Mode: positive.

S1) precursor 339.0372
strong (>30%): 155.0388 [C5H7N4S+ (C3H8N2O3S2 lost)]
medium (5-30%): 242.0535 [C8H12N5S2+ (H3NO3S lost)] 189.0283 156.0413 138.0125 [C5H4N3S+] 113.0165 [C4H5N2S+]
weak (<5%): 260.0642 [C8H14N5OS2+ (HNO2S lost)]
-> Tentatively NC(N)=Nc1nc(CSCCC(=O)NS(N)(=O)=O)cs1 (C8H14N6O3S3, [M+H]+). Likely class: Azoles. Retention time: 0.9 min.
Possible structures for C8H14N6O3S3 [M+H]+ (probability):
- 0.66 NC(N)=Nc1nc(CSCCC(=O)NS(N)(=O)=O)cs1
- 0.14 NC(N)=Nc1nc(CSCCC(N)=NS(=O)(=O)O)cs1
- 0.20 not listed

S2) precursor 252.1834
strong (>30%): 193.1352 [C11H17N2O+ (CH5N3 lost)] 175.1242 [C11H15N2+ (CH7N3O lost)]
medium (5-30%): 252.1837 [precursor] 250.1411 218.1268 194.1382 176.0806 164.1196 [C9H14N3+ (C3H8N2O lost)] 164.0736 163.1232 [C10H15N2+ (C2H7N3O lost)] 162.1140 149.0567 145.0745 138.0643 134.0830 133.0765 [C8H9N2+ (C4H13N3O lost)] 110.0709 [C5H8N3+ (C7H14N2O lost)] 106.0655 [C7H8N+ (C5H14N4O lost)]
-> C12H22N5O+; most likely C12H21N5O as [M+H]+. No structure assigned. Retention time: 1.2 min.

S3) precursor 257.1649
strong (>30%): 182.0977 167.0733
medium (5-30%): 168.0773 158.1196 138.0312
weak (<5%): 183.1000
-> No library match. Formula candidates: C16H21N2O+, score 0.71. If right, neutral C16H20N2O, [M+H]+. Retention time: 1.6 min.

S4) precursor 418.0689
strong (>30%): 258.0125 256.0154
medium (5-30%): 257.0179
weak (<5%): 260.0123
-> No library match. Formula candidates: C16H15F3N3O5S+, score 0.38. Precursor loses C6H10O5 to 256.0154. Retention time: 2.0 min.

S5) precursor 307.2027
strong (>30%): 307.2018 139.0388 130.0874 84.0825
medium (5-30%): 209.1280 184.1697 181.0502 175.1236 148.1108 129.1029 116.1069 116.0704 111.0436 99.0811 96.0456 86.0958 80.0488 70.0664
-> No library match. Formula: undetermined. Low-mass fragments fit 130.0874 C6H12NO2+, 129.1029 C6H13N2O+, 116.0704 C5H10NO2+, 99.0811 C6H11O+, 96.0456 C5H6NO+. Retention time: 2.6 min.

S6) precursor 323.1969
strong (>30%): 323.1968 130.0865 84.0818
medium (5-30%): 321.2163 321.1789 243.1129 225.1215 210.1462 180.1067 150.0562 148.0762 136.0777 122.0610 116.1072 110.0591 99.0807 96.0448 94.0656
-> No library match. Formula candidates: C17H27N2O4+, score 0.22. Low-mass fragments fit 122.0610 C7H8NO+, 96.0448 C5H6NO+, 94.0656 C6H8N+, 84.0818 C5H10N+. Often a marker: 84.0818 (lysine or pipecolate immonium); isomers are possible. Retention time: 2.9 min.

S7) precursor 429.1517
strong (>30%): 429.1511 [precursor] 280.1217 [C14H19ClN3O+ (C8H7NS lost)] 194.0375 [C10H9ClNO+] 150.0378 [C8H8NS+]
medium (5-30%): 282.1190 281.1247 263.0948 196.0348 [C13H8S+•] 195.0409 193.0801 [C10H13N2S+] 123.0268 [C7H7S+]
weak (<5%): 159.0681 [C7H12ClN2+]
-> Tentatively CSc1ccccc1C(=N)N1CCN(CCc2cc3c(cc2Cl)NC(=O)C3)CC1 (C22H25ClN4OS, [M+H]+). Likely class: Indoles and derivatives. Retention time: 2.9 min.
Possible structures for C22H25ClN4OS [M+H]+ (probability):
- 0.64 CSc1ccccc1C(=N)N1CCN(CCc2cc3c(cc2Cl)NC(=O)C3)CC1
- 0.36 not listed

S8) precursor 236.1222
strong (>30%): 150.0370 [C8H8NS+ (C4H10N2 lost)] 134.0065 [C7H4NS+ (C5H14N2 lost)] 123.0268 [C7H7S+ (C5H11N3 lost)]
medium (5-30%): 236.1195 222.0537 221.0471 205.0128 179.0019 160.9893 159.0706 152.0357 151.0422 149.0667 135.0113 125.0210 121.0110 [C7H5S+ (C5H13N3 lost)] 117.0571 87.0927 [C4H11N2+ (C8H7NS lost)]
-> C12H18N3S+; most likely C12H17N3S as [M+H]+. No structure assigned. Retention time: 3.0 min.
Possible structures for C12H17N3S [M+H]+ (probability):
- 0.45 (2-methylsulfanylphenyl)-piperazin-1-ylmethanimine, CSc1ccccc1C(=N)N1CCNCC1
- 0.55 not listed

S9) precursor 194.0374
strong (>30%): 194.0363 [precursor] 166.0431 [C9H9ClN+ (CO lost)] 159.0690 [C10H9NO+•] 131.0732 [C9H9N+•] 130.0658 [C9H8N+ (CHClO lost)] 103.0542 [C8H7+ (C2H2ClNO lost)]
medium (5-30%): 168.0377 167.0432 158.0600 [C10H8NO+ (HCl lost)] 151.0156 149.0152 [C9H6Cl+ (CH3NO lost)] 141.0260 139.0315 [C8H8Cl+ (C2HNO lost)] 135.1174 135.0439 107.0857 107.0500 [C7H7O+ (C3H2ClN lost)] 79.0564
-> C10H9ClNO+; most likely C10H8ClNO as [M+H]+. No structure assigned. Retention time: 3.0 min.

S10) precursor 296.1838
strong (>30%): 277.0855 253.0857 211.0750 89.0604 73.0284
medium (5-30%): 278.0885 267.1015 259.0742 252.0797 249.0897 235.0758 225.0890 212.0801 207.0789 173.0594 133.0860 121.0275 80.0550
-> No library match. Formula: undetermined. Low-mass fragments fit 89.0604 C4H9O2+, 73.0284 C3H5O2+. Often a marker: 89.0604 (polyethylene glycol unit); isomers are possible. Retention time: 3.4 min.

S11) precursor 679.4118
strong (>30%): 177.1129 [C8H17O4+] 133.0864 [C6H13O3+] 89.0603 [C4H9O2+]
medium (5-30%): 221.1391 [C10H21O5+] 175.0972 [C8H15O4+] 134.0897 131.0709 [C6H11O3+] 87.0445 [C4H7O2+]
-> Tentatively HO-PEG15-OH, OCCOCCOCCOCCOCCOCCOCCOCCOCCOCCOCCOCCOCCOCCOCCO (C30H62O16, [M+H]+). Retention time: 3.5 min.
Possible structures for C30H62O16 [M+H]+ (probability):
- 0.69 HO-PEG15-OH, OCCOCCOCCOCCOCCOCCOCCOCCOCCOCCOCCOCCOCCOCCOCCO
- 0.31 not listed

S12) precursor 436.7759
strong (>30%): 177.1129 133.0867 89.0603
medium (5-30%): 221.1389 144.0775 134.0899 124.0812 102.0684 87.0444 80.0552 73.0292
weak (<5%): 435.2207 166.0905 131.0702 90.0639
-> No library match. Formula: undetermined. Low-mass fragments fit 133.0867 C6H13O3+, 89.0603 C4H9O2+, 87.0444 C4H7O2+, 73.0292 C3H5O2+. Often a marker: 133.0867 (polyethylene glycol unit), 89.0603 (polyethylene glycol unit); isomers are possible. Retention time: 3.7 min.

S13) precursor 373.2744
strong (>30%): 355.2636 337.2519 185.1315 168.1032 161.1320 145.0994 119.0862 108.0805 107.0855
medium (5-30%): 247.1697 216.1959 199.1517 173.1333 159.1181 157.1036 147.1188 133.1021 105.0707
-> Ion formula C24H37O3+; adduct and structure open. Retention time: 4.4 min.

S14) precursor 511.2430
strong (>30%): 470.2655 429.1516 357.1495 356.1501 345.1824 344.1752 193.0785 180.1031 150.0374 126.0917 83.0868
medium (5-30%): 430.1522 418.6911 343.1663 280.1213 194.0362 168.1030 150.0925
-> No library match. Formula: undetermined. Low-mass fragments fit 150.0925 C9H12NO+. Retention time: 4.5 min.

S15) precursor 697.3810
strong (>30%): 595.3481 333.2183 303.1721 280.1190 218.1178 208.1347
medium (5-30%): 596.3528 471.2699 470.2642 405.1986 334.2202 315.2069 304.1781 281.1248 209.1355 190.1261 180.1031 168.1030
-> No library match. Formula: undetermined. Retention time: 4.5 min.

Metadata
Species: Homo sapiens
Acquired on: maXis
Preparation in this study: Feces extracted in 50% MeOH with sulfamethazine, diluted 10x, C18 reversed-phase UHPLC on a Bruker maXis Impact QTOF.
Material: feces
Clinical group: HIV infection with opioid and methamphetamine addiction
Method: C18 RP-UHPLC, Bruker maXis Impact
Treatment: no buffer
Extract: 50% methanol
Study: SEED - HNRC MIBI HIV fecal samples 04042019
